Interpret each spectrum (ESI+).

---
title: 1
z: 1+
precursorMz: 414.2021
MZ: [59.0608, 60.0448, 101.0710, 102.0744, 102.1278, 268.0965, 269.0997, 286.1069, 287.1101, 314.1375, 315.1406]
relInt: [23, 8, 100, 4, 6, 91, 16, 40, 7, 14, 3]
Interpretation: Formula candidates: C22H28N3O5+ 0.63. Top candidate: [M+H]+ of C22H27N3O5. Assuming C22H28N3O5+: fragments: 314.1375 C18H20NO4+, 286.1069 C16H16NO4+, 268.0965 C16H14NO3+, 102.1278 C6H16N+, 101.0710 C4H9N2O+, 60.0448 C2H6NO+, 59.0608 C2H7N2+. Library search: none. RT 3.6 min.

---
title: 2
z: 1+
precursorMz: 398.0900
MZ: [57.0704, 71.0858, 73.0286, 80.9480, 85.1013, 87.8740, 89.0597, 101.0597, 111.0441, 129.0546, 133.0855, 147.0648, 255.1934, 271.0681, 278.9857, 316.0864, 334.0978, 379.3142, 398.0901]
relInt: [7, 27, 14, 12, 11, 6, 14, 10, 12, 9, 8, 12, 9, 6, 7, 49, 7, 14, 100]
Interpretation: Formula candidates: C17H20NO8S+ 0.52. Assuming C17H20NO8S+: assigned ions: 316.0864 C13H18NO6S+, 147.0648 C6H11O4+, 133.0855 C6H13O3+, 129.0546 C6H9O3+, 111.0441 C6H7O2+, 101.0597 C5H9O2+, 89.0597 C4H9O2+, 85.1013 C6H13+, 73.0286 C3H5O2+, 71.0858 C5H11+, 57.0704 C4H9+. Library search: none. RT 3.6 min.

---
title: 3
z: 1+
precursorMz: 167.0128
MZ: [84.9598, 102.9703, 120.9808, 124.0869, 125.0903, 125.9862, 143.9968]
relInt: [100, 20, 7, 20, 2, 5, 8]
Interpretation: Probably not a sample metabolite as such: calcium adduct ion, CaC5H7N2O2+. RT 3.6 min.

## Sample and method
Sample origin: Homo sapiens
MS platform: Q Exactive
Study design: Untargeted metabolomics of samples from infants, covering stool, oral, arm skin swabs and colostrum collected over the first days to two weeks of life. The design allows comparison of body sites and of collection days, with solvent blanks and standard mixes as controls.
Sample metadata: run type: standard; method: C18 reverse phase, positive ESI, Q Exactive; extract: ethanol-water (9:1)
